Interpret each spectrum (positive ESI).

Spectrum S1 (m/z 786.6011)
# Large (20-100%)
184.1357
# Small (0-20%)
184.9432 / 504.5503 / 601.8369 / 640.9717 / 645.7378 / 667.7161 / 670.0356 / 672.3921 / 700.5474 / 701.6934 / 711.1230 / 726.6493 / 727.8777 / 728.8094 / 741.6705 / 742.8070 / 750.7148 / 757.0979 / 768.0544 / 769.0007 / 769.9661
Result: Ion formula probably C44H85NO8P+. RT 84.9 min.

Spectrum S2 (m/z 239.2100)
# Large (20-100%)
182.1538 [C11H20NO+ (C3H7N lost)] / 239.2117 [C14H27N2O+ (precursor)]
# Small (0-20%)
98.0966 [C6H12N+] / 116.9681 / 124.1122 [C8H14N+] / 125.0962 [C8H13O+] / 126.1278 [C8H16N+] / 127.1310 / 138.0004 / 138.1279 [C9H16N+] / 139.1118 [C9H15O+] / 139.1230 [C8H15N2+] / 140.1264 / 164.1434 [C11H18N+ (C3H9NO lost)] / 178.1592 [C12H20N+ (C2H7NO lost)] / 179.0270 / 180.9951 / 196.0396 / 196.1695 [C12H22NO+ (C2H5N lost)] / 197.0407 / 221.2011 [C14H25N2+ (H2O lost)] / 222.1851 [C14H24NO+ (NH3 lost)]
Result: C14H27N2O+; most likely C14H26N2O as [M+H]+. No structure assigned. Confidence 0.70. RT 84.9 min.

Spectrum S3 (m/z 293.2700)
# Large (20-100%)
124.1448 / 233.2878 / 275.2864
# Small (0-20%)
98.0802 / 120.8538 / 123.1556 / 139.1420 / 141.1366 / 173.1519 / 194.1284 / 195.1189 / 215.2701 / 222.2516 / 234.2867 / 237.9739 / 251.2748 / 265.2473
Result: Composition C17H33N4+; not identified further. A better scan would help confirm this. Some main peaks are unassigned, so the spectrum may be mixed. RT 85.0 min.

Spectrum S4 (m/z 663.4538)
# Large (20-100%)
495.2658 [C30H40O4P+] / 551.3289 [C34H48O4P+] / 607.3915 [C38H56O4P+ (C4H8 lost)]
# Small (0-20%)
439.2039 [C26H32O4P+] / 663.4563 [C42H64O4P+ (precursor)]
Result: Likely Tris(2,4-di-tert-butylphenyl)phosphate, CC(C)(C)c1ccc(OP(=O)(Oc2ccc(C(C)(C)C)cc2C(C)(C)C)Oc2ccc(C(C)(C)C)cc2C(C)(C)C)c(C(C)(C)C)c1 (C42H63O4P, [M+H]+). Confidence 0.80. RT 85.0 min.
Ranked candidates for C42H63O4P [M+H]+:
Tris(2,4-di-tert-butylphenyl)phosphate, CC(C)(C)c1ccc(OP(=O)(Oc2ccc(C(C)(C)C)cc2C(C)(C)C)Oc2ccc(C(C)(C)C)cc2C(C)(C)C)c(C(C)(C)C)c1: 0.80
tris(3,5-ditert-butylphenyl) phosphate, CC(C)(C)c1cc(OP(=O)(Oc2cc(C(C)(C)C)cc(C(C)(C)C)c2)Oc2cc(C(C)(C)C)cc(C(C)(C)C)c2)cc(C(C)(C)C)c1: 0.04
none of these: 0.16

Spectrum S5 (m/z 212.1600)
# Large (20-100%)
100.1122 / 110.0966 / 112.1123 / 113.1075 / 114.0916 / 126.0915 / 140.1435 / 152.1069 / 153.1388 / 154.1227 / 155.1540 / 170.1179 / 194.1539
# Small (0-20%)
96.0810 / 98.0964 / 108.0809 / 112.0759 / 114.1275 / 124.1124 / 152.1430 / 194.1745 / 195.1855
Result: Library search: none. No confident formula. By mass alone: 114.1275 C7H16N+. RT 85.1 min.

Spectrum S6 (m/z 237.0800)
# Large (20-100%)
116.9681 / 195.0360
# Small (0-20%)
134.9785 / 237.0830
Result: Probably not a sample metabolite as such: calcium adduct ion, CaC8H21O3S+. Confidence 0.93. RT 85.1 min.

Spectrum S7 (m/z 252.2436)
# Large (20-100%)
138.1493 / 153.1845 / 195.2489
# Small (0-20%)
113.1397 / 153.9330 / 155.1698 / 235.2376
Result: Composition C15H30N3+; not identified further. A better scan would help confirm this. Some main peaks are unassigned, so the spectrum may be mixed. RT 85.2 min.

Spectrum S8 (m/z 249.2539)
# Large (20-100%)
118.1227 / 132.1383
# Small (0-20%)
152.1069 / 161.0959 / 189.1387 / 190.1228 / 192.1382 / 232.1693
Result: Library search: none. No confident formula. By mass alone: 132.1383 C7H18NO+, 118.1227 C6H16NO+. RT 85.2 min.

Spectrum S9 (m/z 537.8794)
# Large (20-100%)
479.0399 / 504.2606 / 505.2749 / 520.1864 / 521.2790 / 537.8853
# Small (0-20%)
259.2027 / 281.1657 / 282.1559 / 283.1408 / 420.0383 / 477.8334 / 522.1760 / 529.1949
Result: Likely inorganic or metal-containing ion. A better scan would help confirm this. Confidence 0.78. RT 85.2 min.

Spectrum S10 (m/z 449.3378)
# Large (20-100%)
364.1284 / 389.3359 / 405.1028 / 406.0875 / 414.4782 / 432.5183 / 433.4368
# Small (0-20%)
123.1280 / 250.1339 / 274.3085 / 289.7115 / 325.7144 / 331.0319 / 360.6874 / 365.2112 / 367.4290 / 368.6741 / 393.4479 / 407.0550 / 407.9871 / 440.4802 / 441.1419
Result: Ion formula probably C26H45N2O4+. A better scan would help confirm this. Some main peaks are unassigned, so the spectrum may be mixed. RT 85.2 min.

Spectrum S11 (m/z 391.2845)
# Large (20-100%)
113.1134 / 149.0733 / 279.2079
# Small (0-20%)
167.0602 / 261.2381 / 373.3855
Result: Ion formula probably C24H39O4+. Some main peaks are unassigned, so the spectrum may be mixed. RT 85.4 min.

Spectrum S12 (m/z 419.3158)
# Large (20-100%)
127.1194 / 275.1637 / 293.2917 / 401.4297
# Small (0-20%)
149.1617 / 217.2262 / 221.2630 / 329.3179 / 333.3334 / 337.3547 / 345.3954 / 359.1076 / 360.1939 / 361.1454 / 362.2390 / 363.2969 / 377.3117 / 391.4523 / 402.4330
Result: Ion formula probably C26H43O4+. Some main peaks are unassigned, so the spectrum may be mixed. RT 85.4 min.

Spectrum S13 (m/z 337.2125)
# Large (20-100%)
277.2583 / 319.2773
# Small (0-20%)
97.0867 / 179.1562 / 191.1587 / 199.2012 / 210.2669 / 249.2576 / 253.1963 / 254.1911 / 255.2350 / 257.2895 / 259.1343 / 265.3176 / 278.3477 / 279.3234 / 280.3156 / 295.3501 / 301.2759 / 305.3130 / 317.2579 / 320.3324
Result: Ion formula probably C18H29N2O4+. A better scan would help confirm this. Some main peaks are unassigned, so the spectrum may be mixed. RT 85.4 min.

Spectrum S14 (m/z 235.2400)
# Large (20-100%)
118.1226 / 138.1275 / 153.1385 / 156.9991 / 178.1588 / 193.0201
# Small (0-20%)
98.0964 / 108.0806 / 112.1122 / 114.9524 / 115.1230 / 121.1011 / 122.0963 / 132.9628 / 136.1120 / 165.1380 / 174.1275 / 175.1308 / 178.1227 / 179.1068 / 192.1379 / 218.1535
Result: The ion at 118.1226 would be the monomer if this is a proton-bound dimer. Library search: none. No confident formula. By mass alone: 121.1011 C9H13+. RT 85.4 min.

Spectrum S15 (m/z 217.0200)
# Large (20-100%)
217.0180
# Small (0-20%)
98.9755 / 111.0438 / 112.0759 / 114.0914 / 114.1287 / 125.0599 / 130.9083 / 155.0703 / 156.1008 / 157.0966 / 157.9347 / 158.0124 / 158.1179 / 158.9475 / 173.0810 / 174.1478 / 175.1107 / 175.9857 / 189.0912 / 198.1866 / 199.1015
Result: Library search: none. No confident formula. RT 85.5 min.

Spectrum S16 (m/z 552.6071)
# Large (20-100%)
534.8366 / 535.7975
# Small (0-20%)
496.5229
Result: Likely inorganic or metal-containing ion. A better scan would help confirm this. Confidence 0.77. RT 85.5 min.

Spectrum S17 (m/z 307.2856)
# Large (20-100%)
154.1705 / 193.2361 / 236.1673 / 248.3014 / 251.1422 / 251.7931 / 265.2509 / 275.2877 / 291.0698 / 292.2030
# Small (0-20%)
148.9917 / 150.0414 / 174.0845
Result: Composition C18H35N4+; not identified further. A better scan would help confirm this. Some main peaks are unassigned, so the spectrum may be mixed. RT 85.6 min.

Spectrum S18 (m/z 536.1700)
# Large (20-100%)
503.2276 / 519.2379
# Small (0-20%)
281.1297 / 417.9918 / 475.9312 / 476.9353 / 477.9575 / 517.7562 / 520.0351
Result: Likely siloxane background ion. A better scan would help confirm this. Confidence 0.93. RT 85.7 min.

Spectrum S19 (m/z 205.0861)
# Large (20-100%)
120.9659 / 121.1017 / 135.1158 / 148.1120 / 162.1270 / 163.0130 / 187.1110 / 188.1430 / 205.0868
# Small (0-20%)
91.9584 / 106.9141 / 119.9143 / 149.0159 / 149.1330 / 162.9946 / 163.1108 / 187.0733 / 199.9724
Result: Ion formula probably C12H13O3+. This spectrum alone may not be enough to confirm it. RT 85.7 min.

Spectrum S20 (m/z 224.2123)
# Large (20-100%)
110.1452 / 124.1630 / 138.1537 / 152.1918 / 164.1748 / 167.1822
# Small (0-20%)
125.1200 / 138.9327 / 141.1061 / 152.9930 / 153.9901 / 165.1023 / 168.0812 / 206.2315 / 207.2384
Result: Composition C13H26N3+; not identified further. A better scan would help confirm this. Some main peaks are unassigned, so the spectrum may be mixed. RT 85.8 min.

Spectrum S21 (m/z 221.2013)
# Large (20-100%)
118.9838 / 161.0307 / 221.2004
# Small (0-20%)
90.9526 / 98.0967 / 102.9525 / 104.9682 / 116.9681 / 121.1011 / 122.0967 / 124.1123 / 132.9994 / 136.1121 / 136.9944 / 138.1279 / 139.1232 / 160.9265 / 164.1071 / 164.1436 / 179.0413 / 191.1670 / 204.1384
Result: Ion formula probably C14H25N2+. This ion alone may not settle the call. RT 85.8 min.

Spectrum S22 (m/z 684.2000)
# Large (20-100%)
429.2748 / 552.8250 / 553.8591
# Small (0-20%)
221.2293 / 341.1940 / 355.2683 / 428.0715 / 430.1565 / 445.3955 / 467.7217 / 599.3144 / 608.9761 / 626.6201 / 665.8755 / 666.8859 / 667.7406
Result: Likely siloxane background ion. A better scan would help confirm this. Confidence 0.93. RT 85.9 min.

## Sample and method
Organism: Homo sapiens
Instrument: LTQ Orbitrap Velos
Study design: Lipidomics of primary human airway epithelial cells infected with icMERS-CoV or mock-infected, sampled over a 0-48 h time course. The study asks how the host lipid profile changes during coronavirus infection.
Sample: time: 24 h; method: lipidomics LC-MS/MS positive mode, HSS T3 column, LTQ Orbitrap Velos; treatment: mock infection; material: primary human airway epithelial cells
Title: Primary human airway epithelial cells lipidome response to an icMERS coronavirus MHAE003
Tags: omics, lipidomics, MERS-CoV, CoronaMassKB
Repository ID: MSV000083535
